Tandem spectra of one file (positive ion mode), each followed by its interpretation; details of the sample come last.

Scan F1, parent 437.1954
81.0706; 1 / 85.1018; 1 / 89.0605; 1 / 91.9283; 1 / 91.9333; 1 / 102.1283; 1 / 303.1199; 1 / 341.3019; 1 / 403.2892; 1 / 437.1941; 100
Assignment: Ion formula probably C24H30NaO6+. This spectrum alone may not be enough to confirm it. Retention time: 6.7 min.

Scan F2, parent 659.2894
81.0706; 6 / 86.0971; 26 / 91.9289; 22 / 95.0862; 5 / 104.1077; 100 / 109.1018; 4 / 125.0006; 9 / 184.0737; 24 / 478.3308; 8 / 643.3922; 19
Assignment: Low-mass fragments fit 104.1077 C5H14NO+, 95.0862 C7H11+, 86.0971 C5H12N+, 81.0706 C6H9+. Retention time: 6.7 min.

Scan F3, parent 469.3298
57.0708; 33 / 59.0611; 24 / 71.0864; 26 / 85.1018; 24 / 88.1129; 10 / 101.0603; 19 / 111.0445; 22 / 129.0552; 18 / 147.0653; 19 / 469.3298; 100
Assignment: Ion formula probably C28H46NaO4+. This ion alone may not settle the call. Retention time: 6.9 min.
Peak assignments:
  57.0708 C4H9+
  71.0864 C5H11+
  85.1018 C6H13+
  101.0603 C5H9O2+
  111.0445 C6H7O2+
  129.0552 C6H9O3+
  147.0653 C6H11O4+
  469.3298 C28H46NaO4+ (precursor)

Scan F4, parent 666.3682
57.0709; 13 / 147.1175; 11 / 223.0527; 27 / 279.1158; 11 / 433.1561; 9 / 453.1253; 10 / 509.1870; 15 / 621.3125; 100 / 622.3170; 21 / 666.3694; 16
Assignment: Mass differences fit C2H7N to 621.3125. Low-mass fragments fit 147.1175 C11H15+, 57.0709 C4H9+. Retention time: 6.8 min.

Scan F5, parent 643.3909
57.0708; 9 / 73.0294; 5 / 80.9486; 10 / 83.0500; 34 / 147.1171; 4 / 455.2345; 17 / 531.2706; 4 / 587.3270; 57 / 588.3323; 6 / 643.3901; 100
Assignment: Low-mass fragments fit 73.0294 C3H5O2+, 57.0708 C4H9+. Retention time: 6.6 min.

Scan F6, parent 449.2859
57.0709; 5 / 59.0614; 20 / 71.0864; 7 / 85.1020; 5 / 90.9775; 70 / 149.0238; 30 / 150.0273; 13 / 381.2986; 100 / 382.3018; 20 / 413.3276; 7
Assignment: Low-mass fragments fit 85.1020 C6H13+, 71.0864 C5H11+, 59.0614 C2H7N2+, 57.0709 C4H9+. Retention time: 6.7 min.

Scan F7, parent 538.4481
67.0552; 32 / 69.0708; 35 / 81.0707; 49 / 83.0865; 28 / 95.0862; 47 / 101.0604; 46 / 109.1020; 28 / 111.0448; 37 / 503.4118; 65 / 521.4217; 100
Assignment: Ion formula probably C32H60NO5+. A better scan would help confirm this. Retention time: 6.8 min.
Peak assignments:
  67.0552 C5H7+
  69.0708 C5H9+
  81.0707 C6H9+
  83.0865 C6H11+
  95.0862 C7H11+
  101.0604 C5H9O2+
  109.1020 C8H13+
  111.0448 C6H7O2+
  503.4118 C32H55O4+ (loss of H2O + NH3)
  521.4217 C32H57O5+ (loss of NH3)

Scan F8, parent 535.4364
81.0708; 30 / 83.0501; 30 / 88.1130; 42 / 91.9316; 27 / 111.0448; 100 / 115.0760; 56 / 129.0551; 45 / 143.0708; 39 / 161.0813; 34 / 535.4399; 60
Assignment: Low-mass fragments fit 88.1130 C5H14N+, 81.0708 C6H9+. Retention time: 6.8 min.

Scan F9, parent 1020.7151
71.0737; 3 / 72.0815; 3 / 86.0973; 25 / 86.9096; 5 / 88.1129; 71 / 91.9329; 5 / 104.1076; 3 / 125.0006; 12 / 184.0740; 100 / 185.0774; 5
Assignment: Low-mass fragments fit 88.1129 C5H14N+, 86.0973 C5H12N+. Retention time: 6.5 min.

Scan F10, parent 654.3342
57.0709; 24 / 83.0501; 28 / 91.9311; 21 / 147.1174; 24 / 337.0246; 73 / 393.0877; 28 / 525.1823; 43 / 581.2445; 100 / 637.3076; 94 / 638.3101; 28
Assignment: Ion formula probably C33H54NO8P2+. Retention time: 6.7 min.
Possible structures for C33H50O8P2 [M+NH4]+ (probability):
  CC(C)(C)c1ccc(OP2(=O)OCC3(CO2)COP(=O)(Oc2ccc(C(C)(C)C)cc2C(C)(C)C)OC3)c(C(C)(C)C)c1 0.51
  not listed 0.49
Peak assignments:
  57.0709 C4H9+
  83.0501 C5H7O+
  147.1174 C11H15+
  393.0877 C15H23O8P2+
  525.1823 C25H35O8P2+
  581.2445 C29H43O8P2+ (loss of C4H11N)
  637.3076 C33H51O8P2+ (loss of NH3)

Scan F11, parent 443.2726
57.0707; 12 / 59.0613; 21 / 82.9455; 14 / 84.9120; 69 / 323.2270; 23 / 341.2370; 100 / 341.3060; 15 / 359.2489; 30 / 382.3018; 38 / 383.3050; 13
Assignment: Low-mass fragments fit 59.0613 C2H7N2+, 57.0707 C4H9+. Retention time: 6.7 min.

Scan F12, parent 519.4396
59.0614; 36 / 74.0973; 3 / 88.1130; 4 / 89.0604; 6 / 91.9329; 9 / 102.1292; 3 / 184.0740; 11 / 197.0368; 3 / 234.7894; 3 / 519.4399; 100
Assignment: Low-mass fragments fit 102.1292 C6H16N+, 89.0604 C4H9O2+, 88.1130 C5H14N+, 74.0973 C4H12N+, 59.0614 C2H7N2+. Retention time: 6.9 min.

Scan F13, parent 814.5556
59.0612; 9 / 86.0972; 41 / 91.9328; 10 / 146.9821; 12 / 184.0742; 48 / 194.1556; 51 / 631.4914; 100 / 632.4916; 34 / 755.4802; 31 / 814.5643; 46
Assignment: Probably PC 34:1;O2, C42H82NO10P, as [M+Na]+. Retention time: 6.8 min.
Peak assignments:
  86.0972 C5H12N+
  146.9821 C2H5NaO4P+
  194.1556 C12H20NO+
  632.4916 C36H67NNaO6+
  814.5643 C42H82NNaO10P+ (precursor)

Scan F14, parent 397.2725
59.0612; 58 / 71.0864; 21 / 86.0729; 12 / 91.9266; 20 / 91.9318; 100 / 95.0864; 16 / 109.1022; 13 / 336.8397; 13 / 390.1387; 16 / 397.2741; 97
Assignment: The ion is C21H42KO4+. This ion alone may not settle the call. Much of the strong signal is not assigned to this ion. Retention time: 6.6 min.

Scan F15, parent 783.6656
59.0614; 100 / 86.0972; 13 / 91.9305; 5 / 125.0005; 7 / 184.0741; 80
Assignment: Low-mass fragments fit 86.0972 C5H12N+, 59.0614 C2H7N2+. Retention time: 6.6 min.

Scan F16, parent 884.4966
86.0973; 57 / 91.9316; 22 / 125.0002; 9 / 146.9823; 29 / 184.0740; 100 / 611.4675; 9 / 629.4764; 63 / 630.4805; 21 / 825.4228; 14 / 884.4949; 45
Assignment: Mass differences fit C3H9N to 825.4228. Low-mass fragments fit 86.0973 C5H12N+. Retention time: 6.5 min.

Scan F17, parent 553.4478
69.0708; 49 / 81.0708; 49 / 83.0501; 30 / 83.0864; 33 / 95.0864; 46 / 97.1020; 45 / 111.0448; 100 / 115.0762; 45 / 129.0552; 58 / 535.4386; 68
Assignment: Mass differences fit H2O to 535.4386. Low-mass fragments fit 97.1020 C7H13+, 95.0864 C7H11+, 83.0864 C6H11+, 81.0708 C6H9+, 69.0708 C5H9+. Candidate ion formulas, none certain: C34H57N4O2+ (score 0.10, explains 100%). Retention time: 6.8 min.

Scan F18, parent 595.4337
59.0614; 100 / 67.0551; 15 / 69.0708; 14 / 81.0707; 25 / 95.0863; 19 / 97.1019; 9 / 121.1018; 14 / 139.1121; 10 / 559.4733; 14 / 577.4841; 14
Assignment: Low-mass fragments fit 121.1018 C9H13+, 97.1019 C7H13+, 95.0863 C7H11+, 81.0707 C6H9+, 69.0708 C5H9+, 67.0551 C5H7+, 59.0614 C2H7N2+. Candidate ion formulas, none certain: C33H59N2O7+ (score 0.12, explains 89%). Retention time: 6.6 min.

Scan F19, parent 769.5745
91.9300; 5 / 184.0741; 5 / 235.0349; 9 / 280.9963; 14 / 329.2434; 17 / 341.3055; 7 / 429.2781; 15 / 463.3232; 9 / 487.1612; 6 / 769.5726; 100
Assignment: Ion formula probably C42H83NaO8P+. This ion alone may not settle the call. Retention time: 6.8 min.
Peak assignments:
  235.0349 C6H13NaO6P+
  341.3055 C21H41O3+
  463.3232 C24H48O6P+
  769.5726 C42H83NaO8P+ (precursor)

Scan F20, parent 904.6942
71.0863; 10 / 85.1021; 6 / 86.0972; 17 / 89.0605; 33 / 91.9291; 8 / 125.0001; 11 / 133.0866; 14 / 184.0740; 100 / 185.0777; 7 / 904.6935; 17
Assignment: Low-mass fragments fit 89.0605 C4H9O2+, 86.0972 C5H12N+, 85.1021 C6H13+, 71.0863 C5H11+. Retention time: 6.9 min.

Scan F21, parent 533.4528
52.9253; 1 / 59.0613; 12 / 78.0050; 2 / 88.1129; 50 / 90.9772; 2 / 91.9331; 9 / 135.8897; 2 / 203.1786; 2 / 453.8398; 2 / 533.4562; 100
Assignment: The ion is C32H62NaO4+. This ion alone may not settle the call. Retention time: 6.8 min.

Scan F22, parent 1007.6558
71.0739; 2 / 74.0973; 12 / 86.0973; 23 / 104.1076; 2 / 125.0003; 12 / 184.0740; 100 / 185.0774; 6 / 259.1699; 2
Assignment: Low-mass fragments fit 86.0973 C5H12N+, 74.0973 C4H12N+. Retention time: 6.5 min.

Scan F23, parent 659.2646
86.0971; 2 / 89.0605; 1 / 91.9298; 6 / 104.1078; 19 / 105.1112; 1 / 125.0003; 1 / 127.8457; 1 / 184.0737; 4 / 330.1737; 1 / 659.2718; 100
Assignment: Ion formula probably C33H50KO7P2+. This ion alone may not settle the call. Retention time: 6.7 min.

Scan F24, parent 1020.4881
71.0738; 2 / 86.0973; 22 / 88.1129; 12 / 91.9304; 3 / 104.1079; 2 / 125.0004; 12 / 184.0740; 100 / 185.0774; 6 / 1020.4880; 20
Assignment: Low-mass fragments fit 88.1129 C5H14N+, 86.0973 C5H12N+. Retention time: 6.6 min.

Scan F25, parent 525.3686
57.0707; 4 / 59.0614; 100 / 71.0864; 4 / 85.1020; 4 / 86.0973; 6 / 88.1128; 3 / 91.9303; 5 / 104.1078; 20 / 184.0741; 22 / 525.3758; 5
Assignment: Low-mass fragments fit 104.1078 C5H14NO+, 86.0973 C5H12N+, 59.0614 C2H7N2+. Candidate ion formulas, none certain: C32H49N2O4+ (score 0.26, explains 89%). Retention time: 6.5 min.

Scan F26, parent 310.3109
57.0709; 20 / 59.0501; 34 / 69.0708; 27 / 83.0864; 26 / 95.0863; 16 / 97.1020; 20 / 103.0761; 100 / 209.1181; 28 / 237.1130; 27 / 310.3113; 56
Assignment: Ion formula probably C20H40NO+. Retention time: 6.5 min.
Peak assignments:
  57.0709 C4H9+
  59.0501 C3H7O+
  69.0708 C5H9+
  83.0864 C6H11+
  95.0863 C7H11+
  97.1020 C7H13+
  310.3113 C20H40NO+ (precursor)

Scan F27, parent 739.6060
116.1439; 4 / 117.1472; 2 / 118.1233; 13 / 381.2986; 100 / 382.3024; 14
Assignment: Ion formula probably C42H84NaO8+. A better scan would help confirm this. Retention time: 6.8 min.
Peak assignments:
  381.2986 C21H42NaO4+

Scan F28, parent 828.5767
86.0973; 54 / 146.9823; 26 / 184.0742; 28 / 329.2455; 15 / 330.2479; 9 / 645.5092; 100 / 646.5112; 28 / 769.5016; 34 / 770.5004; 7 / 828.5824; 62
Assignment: A weak lead: PC 35:1;O2, C43H84NO10P, [M+Na]+. Retention time: 6.7 min.
Peak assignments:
  86.0973 C5H12N+
  146.9823 C2H5NaO4P+
  329.2455 C20H34NaO2+
  769.5016 C40H75NaO10P+ (loss of C3H9N)
  770.5004 C39H74NNaO10P+ (loss of C4H10)
  828.5824 C43H84NNaO10P+ (precursor)

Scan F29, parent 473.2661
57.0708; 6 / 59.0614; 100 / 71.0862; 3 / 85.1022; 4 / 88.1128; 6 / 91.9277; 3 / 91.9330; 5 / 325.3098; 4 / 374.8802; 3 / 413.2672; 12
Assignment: Low-mass fragments fit 88.1128 C5H14N+, 59.0614 C2H7N2+, 57.0708 C4H9+. Candidate ion formulas, none certain: C26H37N2O6+ (score 0.13, explains 61%). Retention time: 6.6 min.

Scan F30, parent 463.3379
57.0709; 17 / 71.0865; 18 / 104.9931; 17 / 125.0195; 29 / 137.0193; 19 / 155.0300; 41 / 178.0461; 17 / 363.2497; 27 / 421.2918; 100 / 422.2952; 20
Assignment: Mass differences fit C3H6 to 421.2918. Low-mass fragments fit 71.0865 C5H11+, 57.0709 C4H9+. Retention time: 6.7 min.

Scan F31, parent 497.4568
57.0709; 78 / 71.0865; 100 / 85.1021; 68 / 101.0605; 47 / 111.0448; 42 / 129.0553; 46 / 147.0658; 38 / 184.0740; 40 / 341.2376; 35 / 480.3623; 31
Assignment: Low-mass fragments fit 85.1021 C6H13+, 71.0865 C5H11+, 57.0709 C4H9+. Retention time: 6.8 min.

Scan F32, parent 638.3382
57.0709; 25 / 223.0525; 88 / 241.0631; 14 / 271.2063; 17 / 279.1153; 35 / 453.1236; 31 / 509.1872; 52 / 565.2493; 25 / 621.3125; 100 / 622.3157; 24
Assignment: Tentatively CC(C)(C)c1ccc(OP2OCC3(CO2)COP(=O)(Oc2ccc(C(C)(C)C)cc2C(C)(C)C)OC3)c(C(C)(C)C)c1 (C33H50O7P2, [M+NH4]+). Retention time: 6.7 min.
Possible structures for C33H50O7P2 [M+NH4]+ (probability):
  CC(C)(C)c1ccc(OP2OCC3(CO2)COP(=O)(Oc2ccc(C(C)(C)C)cc2C(C)(C)C)OC3)c(C(C)(C)C)c1 0.55
  not listed 0.45
Peak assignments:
  57.0709 C4H9+
  241.0631 C11H14O4P+
  271.2063 C19H27O+
  453.1236 C21H27O7P2+
  509.1872 C25H35O7P2+
  565.2493 C29H43O7P2+ (loss of C4H11N)
  621.3125 C33H51O7P2+ (loss of NH3)

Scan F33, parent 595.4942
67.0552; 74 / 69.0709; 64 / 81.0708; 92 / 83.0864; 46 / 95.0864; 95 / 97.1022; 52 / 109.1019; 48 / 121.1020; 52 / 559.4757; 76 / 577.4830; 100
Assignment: Ion formula probably C36H67O6+. Retention time: 6.8 min.
Peak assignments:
  67.0552 C5H7+
  69.0709 C5H9+
  81.0708 C6H9+
  83.0864 C6H11+
  95.0864 C7H11+
  97.1022 C7H13+
  109.1019 C8H13+
  121.1020 C9H13+
  559.4757 C36H63O4+ (loss of 2 H2O)
  577.4830 C36H65O5+ (loss of H2O)

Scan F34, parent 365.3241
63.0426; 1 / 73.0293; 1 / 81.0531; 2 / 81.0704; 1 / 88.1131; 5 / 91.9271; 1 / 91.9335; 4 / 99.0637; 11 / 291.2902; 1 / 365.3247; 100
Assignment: Low-mass fragments fit 88.1131 C5H14N+, 81.0704 C6H9+, 73.0293 C3H5O2+. Retention time: 6.8 min.

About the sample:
Organism or sample type: Homo sapiens
Instrument: Q-Exactive
Preparation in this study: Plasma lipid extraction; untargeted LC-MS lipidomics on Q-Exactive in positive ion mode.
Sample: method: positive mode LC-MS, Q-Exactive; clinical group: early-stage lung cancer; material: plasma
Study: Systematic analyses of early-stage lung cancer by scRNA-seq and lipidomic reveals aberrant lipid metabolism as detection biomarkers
